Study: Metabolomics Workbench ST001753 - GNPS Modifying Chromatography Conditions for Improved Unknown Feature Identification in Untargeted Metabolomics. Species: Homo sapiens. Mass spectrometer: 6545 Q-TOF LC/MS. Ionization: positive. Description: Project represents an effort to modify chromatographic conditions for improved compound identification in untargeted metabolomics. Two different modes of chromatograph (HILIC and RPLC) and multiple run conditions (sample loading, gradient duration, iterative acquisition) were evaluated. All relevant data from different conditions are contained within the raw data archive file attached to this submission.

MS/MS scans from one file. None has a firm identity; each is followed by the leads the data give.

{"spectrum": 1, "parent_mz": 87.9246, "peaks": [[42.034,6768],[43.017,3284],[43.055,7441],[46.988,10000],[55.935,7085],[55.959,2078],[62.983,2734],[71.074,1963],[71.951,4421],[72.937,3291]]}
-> Reads as inorganic or metal-containing ion. Confidence 0.80.

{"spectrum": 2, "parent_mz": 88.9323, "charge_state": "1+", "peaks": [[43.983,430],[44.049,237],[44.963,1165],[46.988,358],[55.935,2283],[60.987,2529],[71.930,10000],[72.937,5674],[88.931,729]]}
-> Reads as inorganic or metal-containing ion. Confidence 0.80.

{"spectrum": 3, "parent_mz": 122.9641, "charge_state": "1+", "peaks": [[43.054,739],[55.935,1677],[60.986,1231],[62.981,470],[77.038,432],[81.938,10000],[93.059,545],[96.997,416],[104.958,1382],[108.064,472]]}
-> Reads as inorganic or metal-containing ion. Confidence 0.80.

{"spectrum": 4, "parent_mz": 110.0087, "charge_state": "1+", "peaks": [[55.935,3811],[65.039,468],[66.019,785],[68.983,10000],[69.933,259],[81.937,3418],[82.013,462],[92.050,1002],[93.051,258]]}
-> Reads as inorganic or metal-containing ion. Confidence 0.80.

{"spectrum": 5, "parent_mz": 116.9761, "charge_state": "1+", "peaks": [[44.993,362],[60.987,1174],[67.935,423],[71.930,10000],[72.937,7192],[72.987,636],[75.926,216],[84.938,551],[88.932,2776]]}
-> Reads as inorganic or metal-containing ion. Confidence 0.80.

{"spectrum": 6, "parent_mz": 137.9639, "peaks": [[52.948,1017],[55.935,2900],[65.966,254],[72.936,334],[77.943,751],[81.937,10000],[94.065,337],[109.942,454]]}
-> Reads as inorganic or metal-containing ion. Confidence 0.80.

{"spectrum": 7, "parent_mz": 118.1228, "charge_state": "1+", "peaks": [[44.050,3726,"C2H6N+ loss of C4H10O"],[45.034,1444,"C2H5O+ loss of C4H11N"],[58.065,6890,"C3H8N+ loss of C3H8O"],[59.073,10000],[67.935,435],[72.081,2764,"C4H10N+ loss of C2H6O"],[72.937,1521],[74.096,1622,"C4H12N+ loss of C2H4O"],[100.112,2438,"C6H14N+ loss of H2O"],[118.121,1732,"C6H16NO+ (precursor)"]]}
-> Likely N,N-Diethylethanolamine, CCN(CC)CCO (C6H15NO, [M+H]+). Confidence 0.80.
Ranked candidates for C6H15NO [M+H]+: N,N-Diethylethanolamine, CCN(CC)CCO, p=0.80; not listed, p=0.20

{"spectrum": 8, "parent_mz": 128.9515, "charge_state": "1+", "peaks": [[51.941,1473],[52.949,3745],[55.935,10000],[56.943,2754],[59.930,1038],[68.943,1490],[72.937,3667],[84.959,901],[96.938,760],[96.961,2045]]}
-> Reads as inorganic or metal-containing ion. Confidence 0.80.

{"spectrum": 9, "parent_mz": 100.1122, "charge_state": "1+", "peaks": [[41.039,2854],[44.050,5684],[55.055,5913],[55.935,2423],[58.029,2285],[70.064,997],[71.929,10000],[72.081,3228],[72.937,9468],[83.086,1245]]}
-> Likely formula C6H13N ([M+H]+, ion C6H14N+).

{"spectrum": 10, "parent_mz": 186.2212, "charge_state": "1+", "peaks": [[41.039,1273,"C3H5+ loss of C9H23N"],[57.070,3557,"C4H9+ loss of C8H19N"],[70.064,583],[74.097,1400,"C4H12N+ loss of C8H16"],[84.961,565],[126.895,577],[126.964,568],[128.141,794],[130.159,5825,"C8H20N+ loss of C4H8"],[186.221,10000,"C12H28N+ (precursor)"]]}
-> Tentative composition C12H28N+. This spectrum alone may not be enough to confirm it. Confidence 0.84.

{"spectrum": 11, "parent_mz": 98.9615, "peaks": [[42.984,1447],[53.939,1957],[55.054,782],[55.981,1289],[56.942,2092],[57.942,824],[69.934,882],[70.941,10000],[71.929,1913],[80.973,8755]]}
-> Reads as inorganic or metal-containing ion. Confidence 0.80.

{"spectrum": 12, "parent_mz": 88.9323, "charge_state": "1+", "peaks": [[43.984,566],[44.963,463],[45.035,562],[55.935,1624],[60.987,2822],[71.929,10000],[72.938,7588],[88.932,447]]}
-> Reads as inorganic or metal-containing ion. Confidence 0.80.

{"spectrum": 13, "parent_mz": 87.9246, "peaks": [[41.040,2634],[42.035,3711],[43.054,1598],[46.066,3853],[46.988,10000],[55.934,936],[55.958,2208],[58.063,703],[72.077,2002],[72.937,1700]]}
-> Formula: undetermined. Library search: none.

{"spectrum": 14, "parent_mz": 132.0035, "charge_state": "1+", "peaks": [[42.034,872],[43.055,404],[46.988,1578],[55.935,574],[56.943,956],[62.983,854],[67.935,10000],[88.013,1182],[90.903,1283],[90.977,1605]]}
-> Reads as inorganic or metal-containing ion. Confidence 0.80.

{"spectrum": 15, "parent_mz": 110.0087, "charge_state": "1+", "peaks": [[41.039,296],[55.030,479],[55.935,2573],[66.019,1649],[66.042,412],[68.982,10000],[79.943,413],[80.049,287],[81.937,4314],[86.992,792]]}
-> Reads as inorganic or metal-containing ion. Confidence 0.80.

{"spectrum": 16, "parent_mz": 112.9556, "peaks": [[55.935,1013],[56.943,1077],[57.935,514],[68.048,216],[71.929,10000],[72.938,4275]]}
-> Reads as inorganic or metal-containing ion. Confidence 0.80.

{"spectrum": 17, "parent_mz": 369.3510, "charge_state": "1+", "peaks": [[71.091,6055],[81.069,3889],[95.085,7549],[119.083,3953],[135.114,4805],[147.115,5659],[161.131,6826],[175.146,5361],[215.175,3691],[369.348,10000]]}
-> Small ions: 95.085 C7H11+, 81.069 C6H9+. Formula: undetermined. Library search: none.

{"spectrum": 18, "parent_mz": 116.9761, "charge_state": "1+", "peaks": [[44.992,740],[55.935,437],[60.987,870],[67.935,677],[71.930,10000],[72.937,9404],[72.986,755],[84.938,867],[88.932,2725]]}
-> Reads as inorganic or metal-containing ion. Confidence 0.80.

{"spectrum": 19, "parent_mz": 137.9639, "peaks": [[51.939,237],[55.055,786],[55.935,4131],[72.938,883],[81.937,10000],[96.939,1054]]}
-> Reads as inorganic or metal-containing ion. Confidence 0.80.

{"spectrum": 20, "parent_mz": 118.1228, "charge_state": "1+", "peaks": [[44.050,4585,"C2H6N+ loss of C4H10O"],[45.034,2228,"C2H5O+ loss of C4H11N"],[46.066,627,"C2H8N+ loss of C4H8O"],[58.066,9346,"C3H8N+ loss of C3H8O"],[59.073,10000],[72.081,2920,"C4H10N+ loss of C2H6O"],[72.937,995],[74.097,929,"C4H12N+ loss of C2H4O"],[100.112,2042,"C6H14N+ loss of H2O"],[118.122,1450,"C6H16NO+ (precursor)"]]}
-> Likely N,N-Diethylethanolamine, CCN(CC)CCO (C6H15NO, [M+H]+). Class: Organonitrogen compounds. Confidence 0.80.
Ranked candidates for C6H15NO [M+H]+: N,N-Diethylethanolamine, CCN(CC)CCO, p=0.80; not listed, p=0.20

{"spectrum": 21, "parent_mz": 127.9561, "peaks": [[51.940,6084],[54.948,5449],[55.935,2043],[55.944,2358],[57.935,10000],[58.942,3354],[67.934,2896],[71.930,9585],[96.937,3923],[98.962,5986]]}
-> Reads as inorganic or metal-containing ion. Confidence 0.80.

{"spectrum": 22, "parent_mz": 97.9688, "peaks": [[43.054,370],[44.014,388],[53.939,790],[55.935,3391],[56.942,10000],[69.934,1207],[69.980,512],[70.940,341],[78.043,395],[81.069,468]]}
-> Reads as inorganic or metal-containing ion. Confidence 0.80.

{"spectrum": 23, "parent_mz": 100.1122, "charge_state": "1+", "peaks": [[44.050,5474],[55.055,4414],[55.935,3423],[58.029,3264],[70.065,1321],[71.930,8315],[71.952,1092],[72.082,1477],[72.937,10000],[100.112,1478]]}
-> Likely formula C6H13N ([M+H]+, ion C6H14N+). Much of the strong signal is not assigned to this ion.

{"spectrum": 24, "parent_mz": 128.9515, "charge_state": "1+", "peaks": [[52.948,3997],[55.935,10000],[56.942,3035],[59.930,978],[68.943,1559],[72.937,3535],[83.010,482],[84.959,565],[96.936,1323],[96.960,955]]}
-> Reads as inorganic or metal-containing ion. Confidence 0.80.

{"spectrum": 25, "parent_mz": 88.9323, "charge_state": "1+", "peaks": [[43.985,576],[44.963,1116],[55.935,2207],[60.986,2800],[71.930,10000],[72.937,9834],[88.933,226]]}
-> Reads as inorganic or metal-containing ion. Confidence 0.80.

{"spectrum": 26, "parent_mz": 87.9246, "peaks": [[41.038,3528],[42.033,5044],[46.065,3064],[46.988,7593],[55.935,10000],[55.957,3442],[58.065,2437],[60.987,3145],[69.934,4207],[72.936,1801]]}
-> Formula: undetermined. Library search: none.

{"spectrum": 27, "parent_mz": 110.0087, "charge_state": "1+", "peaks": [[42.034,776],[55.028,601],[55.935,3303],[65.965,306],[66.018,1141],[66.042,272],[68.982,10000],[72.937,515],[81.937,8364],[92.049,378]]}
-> Reads as inorganic or metal-containing ion. Confidence 0.80.

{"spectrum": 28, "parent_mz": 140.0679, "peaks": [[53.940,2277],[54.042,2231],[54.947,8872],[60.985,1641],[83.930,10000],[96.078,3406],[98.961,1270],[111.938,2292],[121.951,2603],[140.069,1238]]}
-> Neutral losses: CO2 to 96.078. Formula: undetermined. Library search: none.

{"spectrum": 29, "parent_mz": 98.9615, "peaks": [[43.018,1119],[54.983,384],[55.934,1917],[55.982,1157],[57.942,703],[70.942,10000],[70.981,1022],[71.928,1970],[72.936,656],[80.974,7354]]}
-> Reads as inorganic or metal-containing ion. Confidence 0.80.

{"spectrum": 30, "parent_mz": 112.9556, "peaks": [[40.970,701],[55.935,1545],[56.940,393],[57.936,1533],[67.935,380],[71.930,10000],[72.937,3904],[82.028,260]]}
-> Reads as inorganic or metal-containing ion. Confidence 0.80.
